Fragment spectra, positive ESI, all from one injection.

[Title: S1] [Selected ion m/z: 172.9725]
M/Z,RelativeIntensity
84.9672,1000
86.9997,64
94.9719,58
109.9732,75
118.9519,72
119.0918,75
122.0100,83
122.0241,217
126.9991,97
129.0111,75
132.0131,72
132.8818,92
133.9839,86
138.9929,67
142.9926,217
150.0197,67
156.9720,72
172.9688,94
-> Reads as inorganic or metal-containing ion. A better scan would help confirm this. Estimated probability 0.78. Elutes at 133 s.

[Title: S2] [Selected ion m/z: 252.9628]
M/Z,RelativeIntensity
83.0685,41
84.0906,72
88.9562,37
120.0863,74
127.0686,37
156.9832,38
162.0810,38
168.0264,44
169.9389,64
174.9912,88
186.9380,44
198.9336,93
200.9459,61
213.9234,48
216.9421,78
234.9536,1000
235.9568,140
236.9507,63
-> Reads as inorganic or metal-containing ion. Estimated probability 0.80. Elutes at 133 s.

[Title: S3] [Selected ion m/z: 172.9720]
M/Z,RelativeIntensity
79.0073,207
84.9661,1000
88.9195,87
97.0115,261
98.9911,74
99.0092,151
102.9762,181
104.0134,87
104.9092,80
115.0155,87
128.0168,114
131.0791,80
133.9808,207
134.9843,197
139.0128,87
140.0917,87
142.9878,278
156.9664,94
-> Reads as inorganic or metal-containing ion. A better scan would help confirm this. Estimated probability 0.78. Elutes at 134 s.

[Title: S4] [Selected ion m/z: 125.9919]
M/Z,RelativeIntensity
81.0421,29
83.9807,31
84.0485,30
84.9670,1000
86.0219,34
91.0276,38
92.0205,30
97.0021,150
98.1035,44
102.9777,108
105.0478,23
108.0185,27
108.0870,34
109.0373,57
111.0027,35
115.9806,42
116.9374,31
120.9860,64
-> Reads as inorganic or metal-containing ion. Estimated probability 0.80. Elutes at 135 s.

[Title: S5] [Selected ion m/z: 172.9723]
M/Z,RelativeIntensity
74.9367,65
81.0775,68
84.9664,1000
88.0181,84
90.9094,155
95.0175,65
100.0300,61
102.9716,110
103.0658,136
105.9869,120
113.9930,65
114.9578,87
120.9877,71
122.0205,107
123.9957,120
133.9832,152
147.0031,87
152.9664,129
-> Reads as inorganic or metal-containing ion. A better scan would help confirm this. Estimated probability 0.78. Elutes at 135 s.

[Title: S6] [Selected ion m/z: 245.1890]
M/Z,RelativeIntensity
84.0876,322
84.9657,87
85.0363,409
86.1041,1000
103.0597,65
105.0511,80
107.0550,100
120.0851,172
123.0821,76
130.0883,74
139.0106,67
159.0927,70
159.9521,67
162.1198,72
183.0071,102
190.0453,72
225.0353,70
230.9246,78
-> Unassigned. Elutes at 138 s.

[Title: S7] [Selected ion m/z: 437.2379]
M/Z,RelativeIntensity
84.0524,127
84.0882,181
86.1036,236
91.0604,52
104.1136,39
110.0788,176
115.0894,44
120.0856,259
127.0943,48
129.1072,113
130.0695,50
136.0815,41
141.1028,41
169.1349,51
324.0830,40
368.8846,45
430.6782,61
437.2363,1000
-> Not annotated. Elutes at 139 s.

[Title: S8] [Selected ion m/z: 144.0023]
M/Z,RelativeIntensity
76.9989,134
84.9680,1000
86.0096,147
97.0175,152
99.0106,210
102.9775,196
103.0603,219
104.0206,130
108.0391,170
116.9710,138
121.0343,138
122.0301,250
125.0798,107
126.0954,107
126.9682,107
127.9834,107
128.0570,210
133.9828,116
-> Reads as inorganic or metal-containing ion. A better scan would help confirm this. Estimated probability 0.75. Elutes at 142 s.

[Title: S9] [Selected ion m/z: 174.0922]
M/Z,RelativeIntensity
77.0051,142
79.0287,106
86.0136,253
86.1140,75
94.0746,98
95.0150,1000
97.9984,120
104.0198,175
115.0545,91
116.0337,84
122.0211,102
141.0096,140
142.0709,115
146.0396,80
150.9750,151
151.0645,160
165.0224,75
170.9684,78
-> No annotation. Elutes at 155 s.

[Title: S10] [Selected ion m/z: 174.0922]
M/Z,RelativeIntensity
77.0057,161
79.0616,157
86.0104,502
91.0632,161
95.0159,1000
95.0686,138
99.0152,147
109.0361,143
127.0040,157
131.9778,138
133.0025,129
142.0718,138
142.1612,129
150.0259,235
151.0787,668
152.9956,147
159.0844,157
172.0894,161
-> No confident match or formula. Elutes at 157 s.

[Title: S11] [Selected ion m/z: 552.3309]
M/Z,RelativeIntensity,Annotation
84.0889,17,
86.1038,423,
87.1088,15,
91.0628,23,
95.0915,23,
98.9911,37,
104.1139,126,
125.0057,321,
129.0576,19,
130.0595,14,
143.0143,19,
184.0779,1000,C12H10NO+
185.0814,49,
186.0838,15,
210.0910,21,
464.2372,14,
518.3304,15,
552.3309,24,C26H51NO9P+ precursor
-> Best ion formula, uncertain: C26H51NO9P+. A better scan would help confirm this. Estimated probability 0.79. Elutes at 158 s.

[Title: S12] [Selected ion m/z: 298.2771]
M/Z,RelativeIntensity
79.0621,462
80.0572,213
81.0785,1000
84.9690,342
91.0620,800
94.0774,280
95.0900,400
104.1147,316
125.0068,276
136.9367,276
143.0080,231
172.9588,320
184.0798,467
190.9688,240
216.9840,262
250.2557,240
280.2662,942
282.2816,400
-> Precursor loses H2O to 280.2662. Elutes at 161 s.

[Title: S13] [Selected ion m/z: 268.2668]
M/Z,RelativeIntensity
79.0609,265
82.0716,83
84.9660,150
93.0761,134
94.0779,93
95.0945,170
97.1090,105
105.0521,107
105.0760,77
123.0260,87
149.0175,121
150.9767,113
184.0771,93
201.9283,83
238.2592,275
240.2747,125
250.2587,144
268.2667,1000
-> Precursor loses H2O to 250.2587, CO to 240.2747. Elutes at 164 s.

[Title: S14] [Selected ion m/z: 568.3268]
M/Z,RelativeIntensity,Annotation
81.0757,20,
86.1043,286,
87.1080,14,
104.1146,100,
125.0060,289,
143.0785,14,
168.0497,15,
184.0773,1000,C12H10NO+
185.0831,58,
210.0913,54,
225.1118,14,
239.0952,21,
256.1009,23,
264.2738,17,
282.2864,27,
312.1268,24,
368.1832,20,
423.2378,33,
-> Tentatively the lipid PC 18:1;O2 (C26H50NO10P, [M+H]+). Estimated probability 0.79. Elutes at 165 s.

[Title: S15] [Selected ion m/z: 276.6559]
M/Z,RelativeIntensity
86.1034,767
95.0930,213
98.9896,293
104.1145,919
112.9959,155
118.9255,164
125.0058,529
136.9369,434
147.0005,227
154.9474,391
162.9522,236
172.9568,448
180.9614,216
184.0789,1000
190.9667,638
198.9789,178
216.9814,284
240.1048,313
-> Reads as inorganic or metal-containing ion. A better scan would help confirm this. Estimated probability 0.78. Elutes at 179 s.

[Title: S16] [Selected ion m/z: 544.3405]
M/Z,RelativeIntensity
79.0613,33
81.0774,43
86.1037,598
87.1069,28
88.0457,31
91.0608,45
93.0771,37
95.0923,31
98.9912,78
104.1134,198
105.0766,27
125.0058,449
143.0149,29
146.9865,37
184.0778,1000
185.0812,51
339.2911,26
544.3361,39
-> Ion formula C28H51NO7P+; adduct and structure open. Some main peaks are unassigned, so the spectrum may be mixed. Elutes at 190 s.

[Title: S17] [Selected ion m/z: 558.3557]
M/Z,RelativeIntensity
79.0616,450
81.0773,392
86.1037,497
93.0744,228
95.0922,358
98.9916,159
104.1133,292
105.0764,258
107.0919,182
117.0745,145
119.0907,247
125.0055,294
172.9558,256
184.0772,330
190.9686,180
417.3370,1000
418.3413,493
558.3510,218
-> Ion formula C29H53NO7P+; adduct and structure open. Elutes at 199 s.

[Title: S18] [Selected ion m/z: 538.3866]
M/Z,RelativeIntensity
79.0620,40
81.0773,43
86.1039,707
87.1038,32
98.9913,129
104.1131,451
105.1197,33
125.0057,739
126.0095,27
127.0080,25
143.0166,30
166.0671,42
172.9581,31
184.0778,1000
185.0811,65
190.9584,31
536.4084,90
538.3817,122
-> Tentatively the lipid LPC 19:0 (C27H56NO7P, [M+H]+). Some main peaks are unassigned, so the spectrum may be mixed. Elutes at 205 s.

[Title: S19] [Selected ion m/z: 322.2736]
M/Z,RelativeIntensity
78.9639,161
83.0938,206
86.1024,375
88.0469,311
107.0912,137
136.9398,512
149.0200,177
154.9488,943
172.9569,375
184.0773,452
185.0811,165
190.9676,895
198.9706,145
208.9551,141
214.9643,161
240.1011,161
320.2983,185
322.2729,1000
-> Best ion formula, uncertain: C20H36NO2+. Some main peaks are unassigned, so the spectrum may be mixed. Elutes at 208 s.

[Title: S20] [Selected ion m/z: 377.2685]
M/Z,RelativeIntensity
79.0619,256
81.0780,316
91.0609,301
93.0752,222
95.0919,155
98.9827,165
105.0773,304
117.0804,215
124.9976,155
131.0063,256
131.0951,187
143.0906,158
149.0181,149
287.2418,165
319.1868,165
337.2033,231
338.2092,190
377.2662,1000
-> Best ion formula, uncertain: C21H38NaO4+. Another ion of the same compound would help confirm this. Some main peaks are unassigned, so the spectrum may be mixed. Elutes at 211 s.

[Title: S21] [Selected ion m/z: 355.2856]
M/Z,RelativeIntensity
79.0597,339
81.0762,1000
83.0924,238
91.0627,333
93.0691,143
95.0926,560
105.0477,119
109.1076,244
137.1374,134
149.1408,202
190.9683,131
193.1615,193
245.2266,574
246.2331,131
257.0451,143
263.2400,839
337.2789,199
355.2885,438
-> Best ion formula, uncertain: C21H39O4+. Some main peaks are unassigned, so the spectrum may be mixed. Elutes at 213 s.

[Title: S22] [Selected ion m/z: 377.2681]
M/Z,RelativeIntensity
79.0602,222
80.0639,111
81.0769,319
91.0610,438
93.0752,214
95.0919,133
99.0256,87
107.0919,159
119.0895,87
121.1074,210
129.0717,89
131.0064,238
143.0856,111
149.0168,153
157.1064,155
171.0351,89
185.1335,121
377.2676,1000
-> Best ion formula, uncertain: C21H38NaO4+. Another ion of the same compound would help confirm this. Some main peaks are unassigned, so the spectrum may be mixed. Elutes at 213 s.

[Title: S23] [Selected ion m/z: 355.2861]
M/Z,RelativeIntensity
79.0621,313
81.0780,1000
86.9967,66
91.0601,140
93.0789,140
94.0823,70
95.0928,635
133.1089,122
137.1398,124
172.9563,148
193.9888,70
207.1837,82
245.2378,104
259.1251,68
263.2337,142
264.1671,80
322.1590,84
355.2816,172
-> Best ion formula, uncertain: C21H39O4+. A better scan would help confirm this. Some main peaks are unassigned, so the spectrum may be mixed. Elutes at 214 s.

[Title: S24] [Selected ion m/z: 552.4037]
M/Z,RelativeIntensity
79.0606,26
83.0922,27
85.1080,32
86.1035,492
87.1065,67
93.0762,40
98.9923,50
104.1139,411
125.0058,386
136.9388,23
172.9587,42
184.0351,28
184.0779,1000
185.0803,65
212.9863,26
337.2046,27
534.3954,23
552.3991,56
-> Tentatively the lipid LPC 20:0 or its isomer PC O-20:0 (C28H58NO7P, [M+H]+). Some main peaks are unassigned, so the spectrum may be mixed. Elutes at 217 s.

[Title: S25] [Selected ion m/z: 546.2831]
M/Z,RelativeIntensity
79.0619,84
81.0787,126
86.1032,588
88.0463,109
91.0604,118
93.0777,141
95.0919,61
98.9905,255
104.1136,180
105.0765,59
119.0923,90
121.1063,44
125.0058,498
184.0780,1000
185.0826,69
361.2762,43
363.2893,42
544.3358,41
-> Best ion formula, uncertain: C26H45NO9P+. The call may need more than this one scan. Some main peaks are unassigned, so the spectrum may be mixed. Elutes at 219 s.

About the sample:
Organism or sample type: Mus musculus
Instrument: impact
Preparation in this study: Tissue homogenized in 50% methanol (aqueous) then 3:1 dichloromethane:methanol (organic); UHPLC C8 column, water/acetonitrile with 0.1% formic acid; Bruker Maxis Impact HD QTOF, positive mode, data-dependent MS/MS.
Material: ear tissue, lesion site or matched center
Treatment: Leishmania major infection
Time: 8 weeks post-infection
Extract: organic (dichloromethane:methanol 3:1)
Data set: Leishmania major ear infection Apr 2017
